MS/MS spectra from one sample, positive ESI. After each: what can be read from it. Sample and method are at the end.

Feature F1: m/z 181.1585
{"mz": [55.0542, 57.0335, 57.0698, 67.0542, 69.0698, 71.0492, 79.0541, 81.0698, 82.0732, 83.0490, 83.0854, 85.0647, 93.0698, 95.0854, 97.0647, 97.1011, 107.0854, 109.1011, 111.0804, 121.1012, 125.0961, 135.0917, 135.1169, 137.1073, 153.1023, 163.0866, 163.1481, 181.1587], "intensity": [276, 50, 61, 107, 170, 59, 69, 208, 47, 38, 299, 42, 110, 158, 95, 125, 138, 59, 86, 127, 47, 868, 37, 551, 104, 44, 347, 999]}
Composition C12H21O+; not identified further. Energy setting: 30.
Assigned peaks: 55.0542 C4H7+ | 57.0335 C3H5O+ | 57.0698 C4H9+ | 67.0542 C5H7+ | 69.0698 C5H9+ | 71.0492 C4H7O+ | 79.0541 C6H7+ | 81.0698 C6H9+ | 83.0490 C5H7O+ | 83.0854 C6H11+ | 85.0647 C5H9O+ | 93.0698 C7H9+ | 95.0854 C7H11+ | 97.0647 C6H9O+ | 97.1011 C7H13+ | 107.0854 C8H11+ | 109.1011 C8H13+ | 111.0804 C7H11O+ | 121.1012 C9H13+ | 125.0961 C8H13O+ | 135.1169 C10H15+ | 163.1481 C12H19+ | 181.1587 C12H21O+ precursor

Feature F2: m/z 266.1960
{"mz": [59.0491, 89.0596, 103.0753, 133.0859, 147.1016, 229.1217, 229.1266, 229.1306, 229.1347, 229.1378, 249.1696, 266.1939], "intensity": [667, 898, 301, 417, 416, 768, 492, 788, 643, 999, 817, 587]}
Best ion formula, uncertain: C12H28NO5+. Energy setting: 30.

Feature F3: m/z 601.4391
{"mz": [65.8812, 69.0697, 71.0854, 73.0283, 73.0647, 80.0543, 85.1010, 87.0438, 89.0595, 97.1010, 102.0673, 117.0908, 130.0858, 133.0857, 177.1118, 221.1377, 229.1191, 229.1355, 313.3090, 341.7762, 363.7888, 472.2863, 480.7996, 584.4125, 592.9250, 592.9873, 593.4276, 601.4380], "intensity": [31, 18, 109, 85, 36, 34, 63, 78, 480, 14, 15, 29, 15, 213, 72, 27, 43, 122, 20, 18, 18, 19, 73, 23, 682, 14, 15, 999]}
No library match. Formula: undetermined. By mass alone: 133.0857 C6H13O3+, 89.0595 C4H9O2+, 87.0438 C4H7O2+, 85.1010 C6H13+, 73.0647 C4H9O+, 73.0283 C3H5O2+, 71.0854 C5H11+. Possible markers: 133.0857 (polyethylene glycol unit), 89.0595 (polyethylene glycol unit). Energy setting: 30.

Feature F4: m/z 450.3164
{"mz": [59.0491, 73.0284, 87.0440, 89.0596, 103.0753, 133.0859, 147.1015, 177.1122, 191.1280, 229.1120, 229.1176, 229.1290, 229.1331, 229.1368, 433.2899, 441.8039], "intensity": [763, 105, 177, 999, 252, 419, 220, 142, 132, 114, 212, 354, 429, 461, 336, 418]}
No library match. Formula: undetermined. Precursor loses NH3 to 433.2899. By mass alone: 147.1015 C7H15O3+, 133.0859 C6H13O3+, 103.0753 C5H11O2+, 89.0596 C4H9O2+, 87.0440 C4H7O2+, 73.0284 C3H5O2+, 59.0491 C3H7O+. Possible markers: 133.0859 (polyethylene glycol unit), 89.0596 (polyethylene glycol unit). Energy setting: 30.

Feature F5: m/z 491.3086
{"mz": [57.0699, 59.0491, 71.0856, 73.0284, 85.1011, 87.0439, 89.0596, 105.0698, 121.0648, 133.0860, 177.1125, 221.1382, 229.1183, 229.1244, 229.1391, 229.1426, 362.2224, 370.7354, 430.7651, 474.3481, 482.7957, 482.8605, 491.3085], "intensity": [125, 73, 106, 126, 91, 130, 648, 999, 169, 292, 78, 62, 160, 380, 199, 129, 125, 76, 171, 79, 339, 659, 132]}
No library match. Formula: undetermined. By mass alone: 133.0860 C6H13O3+, 121.0648 C8H9O+, 105.0698 C8H9+, 89.0596 C4H9O2+, 87.0439 C4H7O2+, 85.1011 C6H13+, 73.0284 C3H5O2+, 71.0856 C5H11+, 59.0491 C3H7O+, 57.0699 C4H9+. Possible markers: 133.0860 (polyethylene glycol unit), 89.0596 (polyethylene glycol unit). Energy setting: 30.

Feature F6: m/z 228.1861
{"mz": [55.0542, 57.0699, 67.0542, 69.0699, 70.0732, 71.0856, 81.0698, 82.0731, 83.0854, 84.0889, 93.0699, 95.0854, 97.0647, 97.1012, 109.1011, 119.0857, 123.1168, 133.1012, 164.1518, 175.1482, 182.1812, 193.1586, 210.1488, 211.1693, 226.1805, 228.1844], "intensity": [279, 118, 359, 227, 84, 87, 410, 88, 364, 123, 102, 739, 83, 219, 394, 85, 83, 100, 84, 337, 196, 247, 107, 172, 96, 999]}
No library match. Formula: undetermined. Precursor loses CH2O2 to 182.1812. Energy setting: 30.

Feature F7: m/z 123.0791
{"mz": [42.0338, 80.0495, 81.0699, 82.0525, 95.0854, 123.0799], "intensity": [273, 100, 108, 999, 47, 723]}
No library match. Formula: undetermined. By mass alone: 81.0699 C6H9+, 80.0495 C5H6N+. Energy setting: 30.

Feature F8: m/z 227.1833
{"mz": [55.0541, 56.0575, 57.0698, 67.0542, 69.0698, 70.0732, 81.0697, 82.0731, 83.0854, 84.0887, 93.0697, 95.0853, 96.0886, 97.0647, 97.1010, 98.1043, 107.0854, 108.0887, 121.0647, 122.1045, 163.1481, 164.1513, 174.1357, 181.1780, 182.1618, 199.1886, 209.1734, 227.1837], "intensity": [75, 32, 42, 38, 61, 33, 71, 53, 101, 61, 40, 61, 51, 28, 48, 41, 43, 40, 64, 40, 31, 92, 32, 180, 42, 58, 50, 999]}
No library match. Formula: undetermined. Precursor loses H2O to 209.1734, CO to 199.1886, CH3NO to 182.1618, CH2O2 to 181.1780. By mass alone: 97.1010 C7H13+, 95.0853 C7H11+, 83.0854 C6H11+, 81.0697 C6H9+, 69.0698 C5H9+, 67.0542 C5H7+, 57.0698 C4H9+, 55.0541 C4H7+. Energy setting: 30.

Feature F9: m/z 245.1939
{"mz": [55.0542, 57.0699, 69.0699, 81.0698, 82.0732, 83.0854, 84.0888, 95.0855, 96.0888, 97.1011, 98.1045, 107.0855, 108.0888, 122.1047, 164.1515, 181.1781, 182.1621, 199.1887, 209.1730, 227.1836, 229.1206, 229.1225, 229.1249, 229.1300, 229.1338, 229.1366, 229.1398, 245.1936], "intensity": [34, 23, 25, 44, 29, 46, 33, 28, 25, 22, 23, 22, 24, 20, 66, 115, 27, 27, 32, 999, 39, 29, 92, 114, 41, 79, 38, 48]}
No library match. Formula: undetermined. Precursor loses H2O to 227.1836, CH2O2 + H2O to 181.1781. Energy setting: 30.

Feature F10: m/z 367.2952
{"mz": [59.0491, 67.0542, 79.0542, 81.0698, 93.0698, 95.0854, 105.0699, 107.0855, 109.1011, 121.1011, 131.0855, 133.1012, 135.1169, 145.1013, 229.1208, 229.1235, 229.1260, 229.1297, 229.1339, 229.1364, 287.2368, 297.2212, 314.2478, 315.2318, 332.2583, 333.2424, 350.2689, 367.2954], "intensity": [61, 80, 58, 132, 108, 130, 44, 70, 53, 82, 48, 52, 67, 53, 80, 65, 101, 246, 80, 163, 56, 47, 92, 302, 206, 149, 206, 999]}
Best ion formula, uncertain: C21H39N2O3+. Energy setting: 30.
Assigned peaks: 59.0491 C3H7O+ | 67.0542 C5H7+ | 79.0542 C6H7+ | 81.0698 C6H9+ | 93.0698 C7H9+ | 95.0854 C7H11+ | 105.0699 C8H9+ | 107.0855 C8H11+ | 109.1011 C8H13+ | 121.1011 C9H13+ | 131.0855 C10H11+ | 133.1012 C10H13+ | 135.1169 C10H15+ | 145.1013 C11H13+ | 287.2368 C20H31O+ | 314.2478 C21H32NO+ | 332.2583 C21H34NO2+ | 350.2689 C21H36NO3+ | 367.2954 C21H39N2O3+ precursor

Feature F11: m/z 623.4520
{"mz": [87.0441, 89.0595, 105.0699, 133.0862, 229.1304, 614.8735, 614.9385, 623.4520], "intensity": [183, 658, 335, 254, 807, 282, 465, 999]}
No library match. Formula: undetermined. By mass alone: 133.0862 C6H13O3+, 105.0699 C8H9+, 89.0595 C4H9O2+, 87.0441 C4H7O2+. Possible markers: 133.0862 (polyethylene glycol unit), 89.0595 (polyethylene glycol unit). Energy setting: 30.

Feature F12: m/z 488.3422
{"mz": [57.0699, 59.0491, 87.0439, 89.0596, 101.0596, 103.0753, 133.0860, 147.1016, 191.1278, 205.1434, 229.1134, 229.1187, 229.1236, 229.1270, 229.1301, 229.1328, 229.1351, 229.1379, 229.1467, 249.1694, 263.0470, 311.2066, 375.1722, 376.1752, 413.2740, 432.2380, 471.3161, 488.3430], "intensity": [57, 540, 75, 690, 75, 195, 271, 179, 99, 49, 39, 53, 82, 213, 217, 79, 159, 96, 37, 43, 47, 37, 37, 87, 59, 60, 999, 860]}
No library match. Formula: undetermined. Precursor loses NH3 to 471.3161. By mass alone: 147.1016 C7H15O3+, 133.0860 C6H13O3+, 103.0753 C5H11O2+, 101.0596 C5H9O2+, 89.0596 C4H9O2+, 87.0439 C4H7O2+, 59.0491 C3H7O+, 57.0699 C4H9+. Possible markers: 133.0860 (polyethylene glycol unit), 89.0596 (polyethylene glycol unit). Energy setting: 30.

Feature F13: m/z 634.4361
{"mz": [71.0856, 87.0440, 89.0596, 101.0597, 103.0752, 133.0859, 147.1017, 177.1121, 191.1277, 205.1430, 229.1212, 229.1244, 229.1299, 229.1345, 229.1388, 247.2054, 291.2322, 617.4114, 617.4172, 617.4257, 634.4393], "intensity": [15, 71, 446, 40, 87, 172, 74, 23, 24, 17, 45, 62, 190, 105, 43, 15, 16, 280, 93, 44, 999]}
Best ion formula, uncertain: C29H64NO13+. The call may need more than this one scan. Energy setting: 30.
Assigned peaks: 87.0440 C4H7O2+ | 89.0596 C4H9O2+ | 101.0597 C5H9O2+ | 103.0752 C5H11O2+ | 133.0859 C6H13O3+ | 147.1017 C7H15O3+ | 177.1121 C8H17O4+ | 191.1277 C9H19O4+ | 617.4114 C29H61O13+ | 634.4393 C29H64NO13+ precursor

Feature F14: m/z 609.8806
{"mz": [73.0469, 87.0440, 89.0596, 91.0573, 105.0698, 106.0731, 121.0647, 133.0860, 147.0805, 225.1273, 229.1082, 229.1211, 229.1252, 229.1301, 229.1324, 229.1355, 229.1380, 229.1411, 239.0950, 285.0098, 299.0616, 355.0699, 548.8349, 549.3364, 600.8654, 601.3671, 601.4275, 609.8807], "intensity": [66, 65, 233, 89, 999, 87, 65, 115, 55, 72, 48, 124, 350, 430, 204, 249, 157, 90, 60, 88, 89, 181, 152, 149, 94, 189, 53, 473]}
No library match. Formula: undetermined. By mass alone: 133.0860 C6H13O3+, 121.0647 C8H9O+, 105.0698 C8H9+, 89.0596 C4H9O2+, 87.0440 C4H7O2+. Possible markers: 89.0596 (polyethylene glycol unit). Energy setting: 30.

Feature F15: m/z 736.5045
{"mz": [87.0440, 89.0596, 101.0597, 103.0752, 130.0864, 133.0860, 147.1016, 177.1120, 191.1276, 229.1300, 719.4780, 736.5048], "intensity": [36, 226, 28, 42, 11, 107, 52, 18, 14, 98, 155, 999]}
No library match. Formula: undetermined. Precursor loses NH3 to 719.4780. By mass alone: 147.1016 C7H15O3+, 133.0860 C6H13O3+, 103.0752 C5H11O2+, 101.0597 C5H9O2+, 89.0596 C4H9O2+, 87.0440 C4H7O2+. Possible markers: 133.0860 (polyethylene glycol unit), 89.0596 (polyethylene glycol unit). Energy setting: 30.

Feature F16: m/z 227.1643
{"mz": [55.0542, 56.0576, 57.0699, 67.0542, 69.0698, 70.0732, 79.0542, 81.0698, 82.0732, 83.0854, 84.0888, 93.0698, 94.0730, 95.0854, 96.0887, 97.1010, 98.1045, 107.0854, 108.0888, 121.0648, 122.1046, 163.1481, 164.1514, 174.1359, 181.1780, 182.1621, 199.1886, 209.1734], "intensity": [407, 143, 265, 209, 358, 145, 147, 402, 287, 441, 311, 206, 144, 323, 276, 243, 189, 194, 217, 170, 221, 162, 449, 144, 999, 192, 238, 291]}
Likely formula C13H22O3 ([M+H]+, ion C13H23O3+). Energy setting: 30.

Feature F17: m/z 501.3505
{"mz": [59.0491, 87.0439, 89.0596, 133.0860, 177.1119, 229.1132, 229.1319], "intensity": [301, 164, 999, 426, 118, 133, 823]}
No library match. Formula: undetermined. By mass alone: 133.0860 C6H13O3+, 89.0596 C4H9O2+, 87.0439 C4H7O2+, 59.0491 C3H7O+. Possible markers: 133.0860 (polyethylene glycol unit), 89.0596 (polyethylene glycol unit). Energy setting: 30.

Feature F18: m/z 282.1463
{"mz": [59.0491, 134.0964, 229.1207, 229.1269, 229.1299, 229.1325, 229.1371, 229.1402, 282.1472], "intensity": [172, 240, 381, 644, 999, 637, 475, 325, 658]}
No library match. Formula: undetermined. By mass alone: 134.0964 C9H12N+, 59.0491 C3H7O+. Energy setting: 30.

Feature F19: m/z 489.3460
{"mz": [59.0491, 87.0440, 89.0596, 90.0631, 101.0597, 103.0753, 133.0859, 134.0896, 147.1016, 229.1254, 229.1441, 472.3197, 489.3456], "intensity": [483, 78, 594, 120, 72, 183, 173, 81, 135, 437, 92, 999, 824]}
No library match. Formula: undetermined. Precursor loses NH3 to 472.3197. By mass alone: 147.1016 C7H15O3+, 133.0859 C6H13O3+, 103.0753 C5H11O2+, 101.0597 C5H9O2+, 89.0596 C4H9O2+, 87.0440 C4H7O2+, 59.0491 C3H7O+. Possible markers: 133.0859 (polyethylene glycol unit), 89.0596 (polyethylene glycol unit). Energy setting: 30.
